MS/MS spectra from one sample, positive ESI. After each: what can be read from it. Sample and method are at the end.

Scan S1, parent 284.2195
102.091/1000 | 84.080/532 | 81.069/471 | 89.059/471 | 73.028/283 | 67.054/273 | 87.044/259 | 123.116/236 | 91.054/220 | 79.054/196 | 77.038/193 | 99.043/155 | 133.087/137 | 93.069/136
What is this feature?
Tentative composition C16H30NO3+. Retention time: 24 s.
Peaks: 67.054: C5H7+; 73.028: C3H5O2+; 77.038: C6H5+; 79.054: C6H7+; 81.069: C6H9+; 84.080: C5H10N+; 87.044: C4H7O2+; 91.054: C7H7+; 93.069: C7H9+; 99.043: C5H7O2+; 102.091: C5H12NO+

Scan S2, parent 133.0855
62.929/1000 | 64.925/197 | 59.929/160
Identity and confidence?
Tentative composition C6H13O3+. Much of the strong signal is not assigned to this ion. Retention time: 351 s.

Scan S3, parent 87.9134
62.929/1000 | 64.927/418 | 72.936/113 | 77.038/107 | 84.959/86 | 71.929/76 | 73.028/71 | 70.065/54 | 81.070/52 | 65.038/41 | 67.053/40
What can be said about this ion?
Reads as inorganic or metal-containing ion. Retention time: 544 s.

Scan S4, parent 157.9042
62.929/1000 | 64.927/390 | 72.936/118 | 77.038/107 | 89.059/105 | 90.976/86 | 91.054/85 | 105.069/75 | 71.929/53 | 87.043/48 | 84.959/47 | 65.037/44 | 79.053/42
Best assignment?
Reads as inorganic or metal-containing ion. Retention time: 550 s.

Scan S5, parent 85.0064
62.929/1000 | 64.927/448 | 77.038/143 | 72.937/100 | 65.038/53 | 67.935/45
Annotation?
Reads as inorganic or metal-containing ion. Retention time: 566 s.

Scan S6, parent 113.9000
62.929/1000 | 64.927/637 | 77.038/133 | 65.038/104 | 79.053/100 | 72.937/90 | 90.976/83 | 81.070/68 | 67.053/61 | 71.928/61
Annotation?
Reads as inorganic or metal-containing ion. Retention time: 571 s.

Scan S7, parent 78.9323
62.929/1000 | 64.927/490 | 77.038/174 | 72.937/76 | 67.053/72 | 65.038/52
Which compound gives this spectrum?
Reads as inorganic or metal-containing ion. Retention time: 572 s.

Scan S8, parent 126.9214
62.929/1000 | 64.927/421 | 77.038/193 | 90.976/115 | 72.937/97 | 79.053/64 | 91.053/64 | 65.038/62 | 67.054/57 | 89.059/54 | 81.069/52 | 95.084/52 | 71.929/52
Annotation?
Reads as inorganic or metal-containing ion. Retention time: 582 s.

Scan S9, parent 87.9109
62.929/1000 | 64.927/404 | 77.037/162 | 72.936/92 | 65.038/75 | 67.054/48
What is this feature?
Reads as inorganic or metal-containing ion. Retention time: 585 s.

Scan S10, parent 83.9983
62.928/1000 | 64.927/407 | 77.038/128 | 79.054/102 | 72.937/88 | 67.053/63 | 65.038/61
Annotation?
Reads as inorganic or metal-containing ion. Retention time: 587 s.

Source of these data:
Instrument: 6540 Q-TOF LC/MS
Preparation in this study: Purified toxin standards analysed by reverse-phase LC-MS/MS on an Agilent 6540 Q-TOF.
Run type: standard
Material: azaspiracid AZA-4
Study: MetaboLights MTBLS599 - GNPS Marine toxins spectral database for dereplication purpose
